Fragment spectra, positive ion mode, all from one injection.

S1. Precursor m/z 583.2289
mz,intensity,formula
566.2213,23,
565.2183,100,C30H33N2O9+
548.2106,9,
547.2075,39,C30H31N2O8+
529.1970,10,C30H29N2O7+
500.1890,10,
499.1865,46,C29H27N2O6+
433.1757,14,C25H25N2O5+
431.1604,8,C25H23N2O5+
422.1787,7,
421.1758,51,C24H25N2O5+
292.1179,12,C15H18NO5+
244.0969,11,C14H14NO3+
228.1018,11,C14H14NO2+
What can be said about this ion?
Best ion formula, uncertain: C30H35N2O10+. Confidence 0.84. Elutes at 4.2 min.

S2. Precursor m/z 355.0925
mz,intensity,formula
339.0692,7,
338.0659,60,C18H12NO6+
321.0587,12,
320.0553,100,C18H10NO5+
315.1139,8,
295.0796,3,
294.0759,21,C17H12NO4+
292.0603,15,C17H10NO4+
198.0560,5,C12H8NO2+
174.0550,14,C10H8NO2+
144.0444,6,C9H6NO+
Best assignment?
Best ion formula, uncertain: C18H15N2O6+. Confidence 0.88. Elutes at 4.3 min.

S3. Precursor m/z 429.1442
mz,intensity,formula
429.1448,66,C25H21N2O5+ precursor
412.1182,70,C25H18NO5+
386.1029,15,C23H16NO5+
384.1235,21,C24H18NO4+
366.1127,20,C24H16NO3+
355.1445,15,C23H19N2O2+
340.1335,27,C23H18NO2+
339.1497,19,C23H19N2O+
272.0920,28,C15H14NO4+
253.0973,100,C15H13N2O2+
238.0864,33,C15H12NO2+
236.0708,14,C15H10NO2+
225.1023,16,C14H13N2O+
158.0602,36,C10H8NO+
Which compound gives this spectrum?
Best ion formula, uncertain: C25H21N2O5+. Confidence 0.89. Elutes at 4.9 min.

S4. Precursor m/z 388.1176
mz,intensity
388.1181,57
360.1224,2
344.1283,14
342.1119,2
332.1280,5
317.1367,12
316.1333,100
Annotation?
Neutral losses: CO2 to 344.1283. Ranked ion formulas (unconfirmed): C23H18NO5+ (score 0.86, explains 84%); C18H23NNaO5S+ (score 0.09, explains 95%). If C23H18NO5+: fragment formulas: 344.1283 C22H18NO3+, 332.1280 C21H18NO3+, 316.1333 C21H18NO2+. Elutes at 4.9 min.

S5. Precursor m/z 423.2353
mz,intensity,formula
423.2355,100,C21H36NaO7+ precursor
382.0970,1,
379.2450,1,C20H36NaO5+
336.0912,1,
322.0749,1,
240.1287,1,
239.1255,17,C11H20NaO4+
225.1098,2,C10H18NaO4+
123.0804,1,
Which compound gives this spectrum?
Tentatively Bonactin, CCC(O)CC1CCC(C(C)C(=O)OC(C)CC2CCC(C(C)C(=O)O)O2)O1 (C21H36O7, [M+Na]+). Likely class: Carboxylic acids and derivatives. Confidence 0.60. Elutes at 5.7 min.
Candidates for C21H36O7 [M+Na]+, with the chance of each: Bonactin, CCC(O)CC1CCC(C(C)C(=O)OC(C)CC2CCC(C(C)C(=O)O)O2)O1 0.60; homononactyl nonactate, CCC(CC1CCC(C(C)C(=O)O)O1)OC(=O)C(C)C1CCC(CC(C)O)O1 0.12; Feigrisolide C, CCC(O)CC1CCC(O)C(C)C(=O)OC(C)CC2CCC(O2)C(C)C(=O)O1 0.05; COC(=O)C(C)C1CCC(CC(C)OC(=O)C(C)C2CCC(CC(C)O)O2)O1 (in silico) 0.03; none of these 0.20

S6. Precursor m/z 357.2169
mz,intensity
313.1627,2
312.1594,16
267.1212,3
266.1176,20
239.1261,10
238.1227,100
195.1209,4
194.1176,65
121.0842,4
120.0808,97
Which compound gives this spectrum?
Neutral losses: C2H7N to 312.1594. Ranked ion formulas (unconfirmed): C21H29N2O3+ (score 0.64, explains 69%). The first would be C21H28N2O3 as [M+H]+. If C21H29N2O3+: main product ions: 312.1594 C19H22NO3+, 238.1227 C16H16NO+, 194.1176 C11H16NO2+, 120.0808 C8H10N+. Elutes at 6.1 min.

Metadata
Source: Streptomyces sp.
MS platform: Q Exactive
Time: 14 days
Medium: ISP-2 agar
Extract: methanol
Material: culture extract
Method: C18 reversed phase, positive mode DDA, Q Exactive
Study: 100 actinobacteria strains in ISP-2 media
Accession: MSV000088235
